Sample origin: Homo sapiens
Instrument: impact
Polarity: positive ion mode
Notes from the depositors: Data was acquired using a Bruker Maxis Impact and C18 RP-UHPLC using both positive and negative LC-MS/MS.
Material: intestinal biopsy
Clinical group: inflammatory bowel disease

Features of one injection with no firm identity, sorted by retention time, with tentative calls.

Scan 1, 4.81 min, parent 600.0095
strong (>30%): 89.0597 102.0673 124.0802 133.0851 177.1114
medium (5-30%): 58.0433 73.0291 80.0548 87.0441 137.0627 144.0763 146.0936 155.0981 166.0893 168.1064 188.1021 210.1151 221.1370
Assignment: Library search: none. No confident formula. Low-mass fragments fit 144.0763 C5H10N3O2+, 133.0851 C6H13O3+, 89.0597 C4H9O2+, 87.0441 C4H7O2+. Possible markers: 133.0851 (polyethylene glycol unit), 89.0597 (polyethylene glycol unit).

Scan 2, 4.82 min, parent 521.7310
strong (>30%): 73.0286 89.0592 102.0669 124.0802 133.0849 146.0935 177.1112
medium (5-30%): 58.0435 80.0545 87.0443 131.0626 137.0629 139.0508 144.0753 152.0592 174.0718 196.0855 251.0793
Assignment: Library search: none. No confident formula. Low-mass fragments fit 133.0849 C6H13O3+, 89.0592 C4H9O2+. Possible markers: 133.0849 (polyethylene glycol unit), 89.0592 (polyethylene glycol unit).

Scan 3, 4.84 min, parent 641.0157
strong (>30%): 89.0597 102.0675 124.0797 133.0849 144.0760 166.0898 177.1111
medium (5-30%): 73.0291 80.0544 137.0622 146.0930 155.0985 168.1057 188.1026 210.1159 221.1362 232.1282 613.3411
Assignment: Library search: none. No confident formula. Low-mass fragments fit 144.0760 C5H10N3O2+, 133.0849 C6H13O3+, 89.0597 C4H9O2+. Possible markers: 133.0849 (polyethylene glycol unit), 89.0597 (polyethylene glycol unit).

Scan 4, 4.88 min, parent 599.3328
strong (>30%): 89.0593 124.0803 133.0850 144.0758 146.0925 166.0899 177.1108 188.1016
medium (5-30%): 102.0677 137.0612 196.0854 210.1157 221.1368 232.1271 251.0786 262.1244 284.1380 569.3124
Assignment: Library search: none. No confident formula. Low-mass fragments fit 144.0758 C5H10N3O2+, 133.0850 C6H13O3+, 89.0593 C4H9O2+. Possible markers: 133.0850 (polyethylene glycol unit), 89.0593 (polyethylene glycol unit).

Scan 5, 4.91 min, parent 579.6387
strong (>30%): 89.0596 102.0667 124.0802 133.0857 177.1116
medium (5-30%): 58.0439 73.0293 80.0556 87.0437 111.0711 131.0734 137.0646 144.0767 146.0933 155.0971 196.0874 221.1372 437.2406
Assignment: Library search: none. No confident formula. Low-mass fragments fit 133.0857 C6H13O3+, 89.0596 C4H9O2+, 87.0437 C4H7O2+. Possible markers: 133.0857 (polyethylene glycol unit), 89.0596 (polyethylene glycol unit).
